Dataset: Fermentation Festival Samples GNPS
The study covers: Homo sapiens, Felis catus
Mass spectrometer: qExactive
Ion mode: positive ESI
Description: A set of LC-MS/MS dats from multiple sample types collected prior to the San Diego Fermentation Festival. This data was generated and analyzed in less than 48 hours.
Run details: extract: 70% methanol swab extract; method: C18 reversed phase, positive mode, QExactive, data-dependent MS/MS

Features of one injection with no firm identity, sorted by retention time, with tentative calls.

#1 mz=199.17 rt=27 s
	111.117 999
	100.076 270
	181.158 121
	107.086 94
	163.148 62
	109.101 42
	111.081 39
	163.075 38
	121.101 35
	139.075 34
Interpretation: Low-mass fragments fit 111.117 C8H15+.

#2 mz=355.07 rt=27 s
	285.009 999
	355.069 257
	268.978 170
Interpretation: Reads as siloxane background ion. This scan alone may not settle the call. Estimated probability 0.93.

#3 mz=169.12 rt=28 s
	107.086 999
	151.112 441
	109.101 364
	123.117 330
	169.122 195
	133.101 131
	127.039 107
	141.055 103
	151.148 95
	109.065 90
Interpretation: Low-mass fragments fit 109.065 C7H9O+.

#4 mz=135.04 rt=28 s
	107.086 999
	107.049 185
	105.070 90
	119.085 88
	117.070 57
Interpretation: Unknown.

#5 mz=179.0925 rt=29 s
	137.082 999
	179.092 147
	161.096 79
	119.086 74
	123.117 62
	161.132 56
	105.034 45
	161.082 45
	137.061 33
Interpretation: Low-mass fragments fit 137.082 C6H9N4+, 119.086 C9H11+.

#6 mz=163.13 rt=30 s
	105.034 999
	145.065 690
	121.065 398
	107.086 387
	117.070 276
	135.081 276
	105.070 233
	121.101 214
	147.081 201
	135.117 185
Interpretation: Unknown.

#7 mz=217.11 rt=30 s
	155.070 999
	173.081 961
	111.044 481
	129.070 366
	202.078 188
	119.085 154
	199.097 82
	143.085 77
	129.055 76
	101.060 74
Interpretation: Low-mass fragments fit 143.085 C11H11+.

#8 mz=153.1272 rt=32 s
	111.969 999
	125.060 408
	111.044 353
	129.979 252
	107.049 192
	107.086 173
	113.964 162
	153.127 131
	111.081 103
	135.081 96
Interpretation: Low-mass fragments fit 111.081 C7H11O+, 107.086 C8H11+.

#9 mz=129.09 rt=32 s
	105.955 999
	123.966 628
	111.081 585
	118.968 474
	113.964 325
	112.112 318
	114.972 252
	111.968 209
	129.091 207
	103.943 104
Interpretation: Low-mass fragments fit 111.081 C7H11O+.

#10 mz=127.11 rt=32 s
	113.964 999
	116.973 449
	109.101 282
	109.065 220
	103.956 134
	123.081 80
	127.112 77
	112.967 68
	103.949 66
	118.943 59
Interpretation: Unassigned.

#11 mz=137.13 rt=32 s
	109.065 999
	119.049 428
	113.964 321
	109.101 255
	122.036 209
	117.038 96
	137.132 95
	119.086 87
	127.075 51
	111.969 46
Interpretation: Unknown.

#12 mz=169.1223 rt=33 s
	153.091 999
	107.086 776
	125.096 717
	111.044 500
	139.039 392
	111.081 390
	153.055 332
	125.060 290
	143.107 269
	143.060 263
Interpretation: Low-mass fragments fit 143.107 C8H15O2+, 125.096 C8H13O+, 125.060 C7H9O2+, 111.081 C7H11O+, 111.044 C6H7O2+, 107.086 C8H11+.

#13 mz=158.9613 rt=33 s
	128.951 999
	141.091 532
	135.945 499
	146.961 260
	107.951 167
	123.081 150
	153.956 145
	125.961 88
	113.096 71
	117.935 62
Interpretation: Reads as inorganic or metal-containing ion. Estimated probability 0.80.

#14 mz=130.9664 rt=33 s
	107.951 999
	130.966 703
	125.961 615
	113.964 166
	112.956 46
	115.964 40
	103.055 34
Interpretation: Reads as inorganic or metal-containing ion. Estimated probability 0.80.

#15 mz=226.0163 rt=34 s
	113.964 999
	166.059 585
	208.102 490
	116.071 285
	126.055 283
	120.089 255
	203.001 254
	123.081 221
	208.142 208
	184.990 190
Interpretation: No confident match or formula.

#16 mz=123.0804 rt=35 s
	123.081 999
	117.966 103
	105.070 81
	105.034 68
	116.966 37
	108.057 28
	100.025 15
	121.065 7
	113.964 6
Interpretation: Low-mass fragments fit 105.070 C8H9+.

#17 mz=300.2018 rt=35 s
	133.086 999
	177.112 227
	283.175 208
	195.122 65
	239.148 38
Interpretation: Unknown.

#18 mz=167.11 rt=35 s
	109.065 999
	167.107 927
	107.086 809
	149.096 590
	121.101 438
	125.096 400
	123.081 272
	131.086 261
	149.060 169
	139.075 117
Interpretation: Unknown.

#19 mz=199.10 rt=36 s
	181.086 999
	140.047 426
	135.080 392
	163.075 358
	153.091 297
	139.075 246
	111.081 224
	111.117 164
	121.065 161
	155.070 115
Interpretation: Low-mass fragments fit 111.117 C8H15+.

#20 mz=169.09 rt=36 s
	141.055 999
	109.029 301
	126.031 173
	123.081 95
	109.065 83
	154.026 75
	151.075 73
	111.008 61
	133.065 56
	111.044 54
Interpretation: Not annotated.

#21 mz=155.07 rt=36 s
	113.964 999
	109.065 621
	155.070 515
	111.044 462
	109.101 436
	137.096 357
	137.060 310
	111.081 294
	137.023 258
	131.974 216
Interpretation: Low-mass fragments fit 111.081 C7H11O+, 111.044 C6H7O2+, 109.065 C7H9O+.

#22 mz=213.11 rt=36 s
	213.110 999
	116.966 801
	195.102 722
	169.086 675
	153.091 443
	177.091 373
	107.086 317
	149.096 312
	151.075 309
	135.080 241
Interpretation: No annotation.

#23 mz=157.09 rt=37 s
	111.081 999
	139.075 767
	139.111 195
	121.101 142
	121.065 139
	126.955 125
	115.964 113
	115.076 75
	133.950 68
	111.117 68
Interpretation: Not annotated.

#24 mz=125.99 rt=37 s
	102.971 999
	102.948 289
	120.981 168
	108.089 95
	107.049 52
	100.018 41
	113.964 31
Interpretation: Reads as inorganic or metal-containing ion. Estimated probability 0.80.

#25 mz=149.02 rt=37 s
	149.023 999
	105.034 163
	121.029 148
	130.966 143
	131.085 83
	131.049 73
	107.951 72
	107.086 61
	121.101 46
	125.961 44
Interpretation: Unassigned.

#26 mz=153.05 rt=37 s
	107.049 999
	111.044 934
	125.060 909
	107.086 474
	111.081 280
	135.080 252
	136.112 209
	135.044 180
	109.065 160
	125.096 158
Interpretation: No annotation.

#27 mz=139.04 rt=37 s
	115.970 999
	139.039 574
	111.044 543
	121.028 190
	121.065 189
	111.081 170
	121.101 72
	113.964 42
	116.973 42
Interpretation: Low-mass fragments fit 111.044 C6H7O2+.

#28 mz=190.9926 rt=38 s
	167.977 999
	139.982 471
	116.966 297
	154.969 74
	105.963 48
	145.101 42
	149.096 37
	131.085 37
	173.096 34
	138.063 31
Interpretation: Reads as inorganic or metal-containing ion. Estimated probability 0.80.

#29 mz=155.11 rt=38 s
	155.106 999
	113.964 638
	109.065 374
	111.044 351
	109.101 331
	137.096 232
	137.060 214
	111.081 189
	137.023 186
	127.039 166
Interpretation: No annotation.

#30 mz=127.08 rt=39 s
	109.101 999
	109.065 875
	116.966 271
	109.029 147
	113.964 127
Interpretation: Not annotated.

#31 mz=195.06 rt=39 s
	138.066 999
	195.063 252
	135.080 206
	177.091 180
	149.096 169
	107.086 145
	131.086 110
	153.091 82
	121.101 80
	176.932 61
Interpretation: Low-mass fragments fit 107.086 C8H11+.

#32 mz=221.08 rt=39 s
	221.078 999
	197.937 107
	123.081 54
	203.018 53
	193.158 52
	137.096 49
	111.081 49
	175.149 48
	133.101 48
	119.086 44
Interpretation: Low-mass fragments fit 137.096 C9H13O+, 133.101 C10H13+, 123.081 C8H11O+, 119.086 C9H11+, 111.081 C7H11O+.

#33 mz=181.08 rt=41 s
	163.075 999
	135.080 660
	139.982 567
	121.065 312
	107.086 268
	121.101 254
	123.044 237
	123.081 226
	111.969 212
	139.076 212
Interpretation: Low-mass fragments fit 107.086 C8H11+.

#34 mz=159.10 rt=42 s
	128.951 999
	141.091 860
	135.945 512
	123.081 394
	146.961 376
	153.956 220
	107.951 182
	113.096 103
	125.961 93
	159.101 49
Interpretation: Low-mass fragments fit 141.091 C8H13O2+, 113.096 C7H13O+.
